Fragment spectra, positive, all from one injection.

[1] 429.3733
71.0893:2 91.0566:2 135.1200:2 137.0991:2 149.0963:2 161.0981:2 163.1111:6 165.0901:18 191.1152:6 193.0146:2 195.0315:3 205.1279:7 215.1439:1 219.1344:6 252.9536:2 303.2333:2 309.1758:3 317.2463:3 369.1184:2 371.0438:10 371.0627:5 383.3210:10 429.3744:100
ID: Best ion formula, uncertain: C29H49O2+. A better scan would help confirm this. RT 537 s.

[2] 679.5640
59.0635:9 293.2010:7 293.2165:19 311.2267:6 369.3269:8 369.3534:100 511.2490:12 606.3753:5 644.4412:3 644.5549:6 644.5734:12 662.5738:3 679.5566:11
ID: Best ion formula, uncertain: C45H75O4+. A better scan would help confirm this. RT 527 s.
Peak formulas, by exact mass: m/z 369.3534 C27H45+

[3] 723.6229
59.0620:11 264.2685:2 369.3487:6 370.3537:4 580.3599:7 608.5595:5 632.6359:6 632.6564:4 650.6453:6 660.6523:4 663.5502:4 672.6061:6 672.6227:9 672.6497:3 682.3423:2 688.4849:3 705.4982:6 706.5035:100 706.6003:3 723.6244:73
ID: Best ion formula, uncertain: C43H83N2O6+. Another ion of the same compound would help confirm this. RT 536 s.

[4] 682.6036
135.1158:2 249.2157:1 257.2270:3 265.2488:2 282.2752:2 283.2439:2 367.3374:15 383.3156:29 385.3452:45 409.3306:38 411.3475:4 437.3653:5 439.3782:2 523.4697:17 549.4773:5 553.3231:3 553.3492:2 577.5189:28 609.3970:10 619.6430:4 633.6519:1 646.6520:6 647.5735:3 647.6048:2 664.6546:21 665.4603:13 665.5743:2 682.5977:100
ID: Formula candidates: C40H80N3O5+ 0.09. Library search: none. RT 538 s.

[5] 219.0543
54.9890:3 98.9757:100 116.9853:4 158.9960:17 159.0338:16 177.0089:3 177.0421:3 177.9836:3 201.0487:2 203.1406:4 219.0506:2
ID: Likely metal adduct ion. RT 529 s.

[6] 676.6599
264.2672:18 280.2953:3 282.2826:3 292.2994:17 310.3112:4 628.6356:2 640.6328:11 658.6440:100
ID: Best ion formula, uncertain: C44H86NO3+. A better scan would help confirm this. RT 537 s.

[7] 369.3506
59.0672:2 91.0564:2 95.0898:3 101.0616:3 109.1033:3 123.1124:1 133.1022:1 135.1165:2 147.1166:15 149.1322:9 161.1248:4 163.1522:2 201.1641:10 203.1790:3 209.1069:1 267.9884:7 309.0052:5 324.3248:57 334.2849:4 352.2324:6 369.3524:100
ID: Ion formula C27H45+; adduct and structure open. A better scan would help confirm this. RT 532 s.

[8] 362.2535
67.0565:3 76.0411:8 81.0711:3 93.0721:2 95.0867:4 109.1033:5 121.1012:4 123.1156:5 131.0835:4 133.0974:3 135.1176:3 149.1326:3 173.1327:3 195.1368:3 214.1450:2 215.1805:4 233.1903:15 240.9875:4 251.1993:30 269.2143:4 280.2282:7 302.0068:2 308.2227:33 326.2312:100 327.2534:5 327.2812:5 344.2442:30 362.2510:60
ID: Mass differences fit H2O to 344.2442, 3 H2O to 308.2227. No confident formula. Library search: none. RT 530 s.

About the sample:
Organism or sample type: Homo sapiens
Treatment: aromatase inhibitor therapy
Clinical group: stopped therapy within 6 months due to arthralgia
Material: serum
Time: 3 months
Method: positive mode
Title: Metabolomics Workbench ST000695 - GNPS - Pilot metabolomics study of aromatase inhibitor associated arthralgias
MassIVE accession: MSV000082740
